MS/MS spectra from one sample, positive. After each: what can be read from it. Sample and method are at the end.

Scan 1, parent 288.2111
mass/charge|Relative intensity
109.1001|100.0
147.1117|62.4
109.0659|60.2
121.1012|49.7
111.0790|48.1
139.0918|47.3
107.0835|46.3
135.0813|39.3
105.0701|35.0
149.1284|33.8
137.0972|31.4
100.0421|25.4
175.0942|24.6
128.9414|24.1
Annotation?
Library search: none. No formula scored well. It comes off at 1684 s.

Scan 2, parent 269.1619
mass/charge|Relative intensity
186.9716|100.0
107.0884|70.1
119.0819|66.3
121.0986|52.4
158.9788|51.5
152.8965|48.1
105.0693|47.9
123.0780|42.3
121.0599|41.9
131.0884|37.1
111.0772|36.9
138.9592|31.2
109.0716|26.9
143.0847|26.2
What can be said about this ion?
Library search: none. No formula scored well. Small ions: 119.0819 C4H11N2O2+. It comes off at 1686 s.

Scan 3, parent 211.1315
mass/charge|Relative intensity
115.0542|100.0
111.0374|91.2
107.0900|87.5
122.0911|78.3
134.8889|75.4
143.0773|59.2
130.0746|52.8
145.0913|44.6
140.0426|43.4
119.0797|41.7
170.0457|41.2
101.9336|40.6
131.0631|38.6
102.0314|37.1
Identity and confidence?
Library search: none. No formula scored well. It comes off at 1688 s.

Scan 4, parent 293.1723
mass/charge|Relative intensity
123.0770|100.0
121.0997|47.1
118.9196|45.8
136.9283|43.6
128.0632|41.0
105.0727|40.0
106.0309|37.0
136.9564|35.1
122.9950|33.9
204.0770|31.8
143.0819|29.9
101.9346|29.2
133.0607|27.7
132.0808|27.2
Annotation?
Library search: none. No formula scored well. Small ions: 143.0819 C6H11N2O2+, 132.0808 C9H10N+. It comes off at 1691 s.

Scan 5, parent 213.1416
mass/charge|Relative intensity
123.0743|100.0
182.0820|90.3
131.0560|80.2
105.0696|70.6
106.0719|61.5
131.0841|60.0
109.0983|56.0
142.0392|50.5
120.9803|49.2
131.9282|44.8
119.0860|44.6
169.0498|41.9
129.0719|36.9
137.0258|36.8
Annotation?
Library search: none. No formula scored well. It comes off at 1692 s.

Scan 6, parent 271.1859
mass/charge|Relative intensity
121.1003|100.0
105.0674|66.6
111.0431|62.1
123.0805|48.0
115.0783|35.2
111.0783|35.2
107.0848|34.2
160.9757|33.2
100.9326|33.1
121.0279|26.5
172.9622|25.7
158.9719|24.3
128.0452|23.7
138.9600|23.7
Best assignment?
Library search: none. No formula scored well. It comes off at 1694 s.

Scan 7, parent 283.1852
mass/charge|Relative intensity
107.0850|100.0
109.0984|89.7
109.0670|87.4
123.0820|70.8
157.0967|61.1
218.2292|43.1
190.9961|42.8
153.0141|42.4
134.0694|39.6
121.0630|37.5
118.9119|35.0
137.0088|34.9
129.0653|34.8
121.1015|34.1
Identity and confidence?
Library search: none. No formula scored well. Small ions: 121.1015 C9H13+. It comes off at 1704 s.

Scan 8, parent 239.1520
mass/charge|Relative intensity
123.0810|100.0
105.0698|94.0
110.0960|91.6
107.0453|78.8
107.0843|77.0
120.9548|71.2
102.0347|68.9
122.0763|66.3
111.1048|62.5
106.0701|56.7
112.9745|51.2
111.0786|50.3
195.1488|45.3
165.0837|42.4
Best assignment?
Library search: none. No formula scored well. Small ions: 105.0698 C8H9+. It comes off at 1705 s.

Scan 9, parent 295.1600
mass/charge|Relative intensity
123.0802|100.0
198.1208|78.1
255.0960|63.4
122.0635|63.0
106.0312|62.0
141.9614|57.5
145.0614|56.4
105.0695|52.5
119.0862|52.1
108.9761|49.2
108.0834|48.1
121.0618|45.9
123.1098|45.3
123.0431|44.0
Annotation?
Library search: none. No formula scored well. Small ions: 145.0614 C5H9N2O3+. It comes off at 1711 s.

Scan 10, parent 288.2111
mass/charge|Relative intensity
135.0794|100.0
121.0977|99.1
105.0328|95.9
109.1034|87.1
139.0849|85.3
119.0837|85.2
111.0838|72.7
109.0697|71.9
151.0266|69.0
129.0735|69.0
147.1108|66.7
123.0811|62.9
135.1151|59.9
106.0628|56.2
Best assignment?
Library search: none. No formula scored well. It comes off at 1712 s.

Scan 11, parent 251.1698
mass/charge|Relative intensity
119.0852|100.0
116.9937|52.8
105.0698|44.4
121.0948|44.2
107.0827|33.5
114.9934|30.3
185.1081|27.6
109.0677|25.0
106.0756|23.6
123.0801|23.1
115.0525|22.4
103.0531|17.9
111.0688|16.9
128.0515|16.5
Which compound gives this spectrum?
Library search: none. No formula scored well. It comes off at 1714 s.

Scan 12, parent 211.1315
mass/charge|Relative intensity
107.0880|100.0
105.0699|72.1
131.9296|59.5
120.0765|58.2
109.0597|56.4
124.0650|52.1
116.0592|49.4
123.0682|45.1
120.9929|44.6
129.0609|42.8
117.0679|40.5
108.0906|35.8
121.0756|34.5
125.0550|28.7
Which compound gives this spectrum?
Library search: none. No formula scored well. Small ions: 105.0699 C8H9+. It comes off at 1715 s.

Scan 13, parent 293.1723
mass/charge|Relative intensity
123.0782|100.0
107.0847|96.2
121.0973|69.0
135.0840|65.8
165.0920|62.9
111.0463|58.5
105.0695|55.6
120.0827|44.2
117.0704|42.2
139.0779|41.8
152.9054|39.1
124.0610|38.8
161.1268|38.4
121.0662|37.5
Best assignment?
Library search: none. No formula scored well. Small ions: 121.0973 C4H13N2O2+. It comes off at 1718 s.

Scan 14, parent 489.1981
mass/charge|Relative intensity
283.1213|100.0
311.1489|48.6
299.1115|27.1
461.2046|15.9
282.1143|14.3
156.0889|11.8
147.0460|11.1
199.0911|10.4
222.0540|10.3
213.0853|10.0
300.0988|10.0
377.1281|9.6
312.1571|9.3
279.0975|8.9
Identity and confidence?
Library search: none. No formula scored well. Precursor loses CO to 461.2046. It comes off at 1720 s.

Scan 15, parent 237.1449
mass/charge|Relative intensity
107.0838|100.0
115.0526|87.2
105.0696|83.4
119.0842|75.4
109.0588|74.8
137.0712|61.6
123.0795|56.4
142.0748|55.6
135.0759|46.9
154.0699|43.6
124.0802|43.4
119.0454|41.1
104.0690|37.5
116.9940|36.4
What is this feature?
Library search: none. No formula scored well. It comes off at 1722 s.

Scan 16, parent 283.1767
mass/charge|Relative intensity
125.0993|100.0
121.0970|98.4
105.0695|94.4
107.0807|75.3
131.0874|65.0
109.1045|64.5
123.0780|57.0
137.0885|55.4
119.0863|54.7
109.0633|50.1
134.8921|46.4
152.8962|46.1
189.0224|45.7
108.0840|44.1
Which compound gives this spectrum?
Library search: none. No formula scored well. Small ions: 121.0970 C4H13N2O2+, 105.0695 C8H9+. It comes off at 1723 s.

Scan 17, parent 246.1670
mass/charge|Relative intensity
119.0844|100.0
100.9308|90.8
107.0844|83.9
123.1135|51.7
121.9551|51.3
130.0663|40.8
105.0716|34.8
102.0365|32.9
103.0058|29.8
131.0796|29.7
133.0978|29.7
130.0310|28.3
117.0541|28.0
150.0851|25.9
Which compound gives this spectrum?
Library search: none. No formula scored well. It comes off at 1724 s.

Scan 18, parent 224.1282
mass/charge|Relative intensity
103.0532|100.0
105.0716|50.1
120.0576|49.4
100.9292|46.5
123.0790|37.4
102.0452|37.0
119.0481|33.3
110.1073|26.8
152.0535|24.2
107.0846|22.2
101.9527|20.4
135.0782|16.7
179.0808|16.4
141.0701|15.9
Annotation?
Best ion formula, uncertain: C12H18NO3+. Much of the strong signal is not assigned to this ion. It comes off at 1727 s.

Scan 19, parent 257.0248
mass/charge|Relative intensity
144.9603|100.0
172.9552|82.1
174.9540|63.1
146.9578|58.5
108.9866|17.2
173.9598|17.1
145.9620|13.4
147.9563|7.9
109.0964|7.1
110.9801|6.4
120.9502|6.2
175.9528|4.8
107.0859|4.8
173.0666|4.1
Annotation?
Likely inorganic or metal-containing ion. Confidence 0.80. It comes off at 1728 s.

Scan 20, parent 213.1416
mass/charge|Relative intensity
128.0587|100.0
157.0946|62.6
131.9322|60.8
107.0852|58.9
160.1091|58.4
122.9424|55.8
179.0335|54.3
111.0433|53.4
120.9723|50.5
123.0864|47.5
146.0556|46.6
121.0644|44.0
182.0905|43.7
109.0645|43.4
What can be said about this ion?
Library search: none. No formula scored well. Small ions: 107.0852 C8H11+. It comes off at 1730 s.

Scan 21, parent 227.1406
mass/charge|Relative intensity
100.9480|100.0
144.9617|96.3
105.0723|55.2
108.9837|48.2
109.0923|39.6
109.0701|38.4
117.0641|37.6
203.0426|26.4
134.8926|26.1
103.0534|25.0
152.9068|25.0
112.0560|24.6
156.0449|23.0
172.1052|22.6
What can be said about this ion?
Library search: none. No formula scored well. It comes off at 1731 s.

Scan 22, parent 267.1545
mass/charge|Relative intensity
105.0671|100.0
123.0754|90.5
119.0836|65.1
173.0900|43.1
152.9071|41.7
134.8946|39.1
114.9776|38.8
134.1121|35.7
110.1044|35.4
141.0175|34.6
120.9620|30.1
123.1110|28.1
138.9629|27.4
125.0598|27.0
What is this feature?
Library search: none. No formula scored well. It comes off at 1732 s.

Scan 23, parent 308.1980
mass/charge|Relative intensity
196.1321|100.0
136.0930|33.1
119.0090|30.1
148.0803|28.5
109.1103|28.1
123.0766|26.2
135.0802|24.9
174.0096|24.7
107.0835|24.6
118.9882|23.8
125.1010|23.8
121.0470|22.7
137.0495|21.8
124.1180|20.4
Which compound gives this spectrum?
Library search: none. No formula scored well. Small ions: 135.0802 C9H11O+. It comes off at 1733 s.

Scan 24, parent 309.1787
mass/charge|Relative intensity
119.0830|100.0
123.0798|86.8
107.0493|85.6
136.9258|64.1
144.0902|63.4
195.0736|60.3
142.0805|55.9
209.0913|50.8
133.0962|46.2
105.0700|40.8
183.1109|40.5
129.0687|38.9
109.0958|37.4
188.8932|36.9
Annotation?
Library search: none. No formula scored well. Small ions: 107.0493 C7H7O+, 105.0700 C8H9+. It comes off at 1734 s.

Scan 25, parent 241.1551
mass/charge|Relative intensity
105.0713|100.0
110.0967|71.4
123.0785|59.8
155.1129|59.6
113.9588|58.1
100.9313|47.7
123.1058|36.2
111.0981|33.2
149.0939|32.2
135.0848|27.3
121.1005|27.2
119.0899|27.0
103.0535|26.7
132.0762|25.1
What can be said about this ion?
Best ion formula, uncertain: C12H21N2O3+. A better scan would help confirm this. Much of the strong signal is not assigned to this ion. It comes off at 1737 s.

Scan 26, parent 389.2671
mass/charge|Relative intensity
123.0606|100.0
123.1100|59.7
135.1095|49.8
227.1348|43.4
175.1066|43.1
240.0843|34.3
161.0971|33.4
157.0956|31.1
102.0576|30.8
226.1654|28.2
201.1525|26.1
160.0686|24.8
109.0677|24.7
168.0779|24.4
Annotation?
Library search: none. No formula scored well. It comes off at 1741 s.

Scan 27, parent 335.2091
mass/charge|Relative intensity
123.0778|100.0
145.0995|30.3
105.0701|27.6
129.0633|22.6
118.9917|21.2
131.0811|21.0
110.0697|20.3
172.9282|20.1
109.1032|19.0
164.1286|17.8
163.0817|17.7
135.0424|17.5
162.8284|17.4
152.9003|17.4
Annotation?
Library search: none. No formula scored well. Small ions: 164.1286 C7H18NO3+, 105.0701 C8H9+. It comes off at 1743 s.

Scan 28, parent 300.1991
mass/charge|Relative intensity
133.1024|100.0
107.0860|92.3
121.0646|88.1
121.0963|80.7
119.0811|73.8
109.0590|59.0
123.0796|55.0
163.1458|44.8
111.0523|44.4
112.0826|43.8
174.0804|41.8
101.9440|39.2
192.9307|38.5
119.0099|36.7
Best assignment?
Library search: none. No formula scored well. Small ions: 107.0860 C8H11+. It comes off at 1748 s.

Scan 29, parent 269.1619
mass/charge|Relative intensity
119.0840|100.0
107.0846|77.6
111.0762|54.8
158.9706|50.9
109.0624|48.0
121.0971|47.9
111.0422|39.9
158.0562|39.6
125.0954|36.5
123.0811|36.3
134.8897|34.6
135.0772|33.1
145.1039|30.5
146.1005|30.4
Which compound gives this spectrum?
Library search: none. No formula scored well. Small ions: 121.0971 C4H13N2O2+. It comes off at 1751 s.

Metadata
Listed for the study as a whole: rat, mouse
Instrument: 6530 QTOF/MS
Preparation in this study: Plasma samples from orally dosed animals analysed by LC-MS/MS on an Agilent 6530 QTOF.
Time: 2 h
Material: plasma
Data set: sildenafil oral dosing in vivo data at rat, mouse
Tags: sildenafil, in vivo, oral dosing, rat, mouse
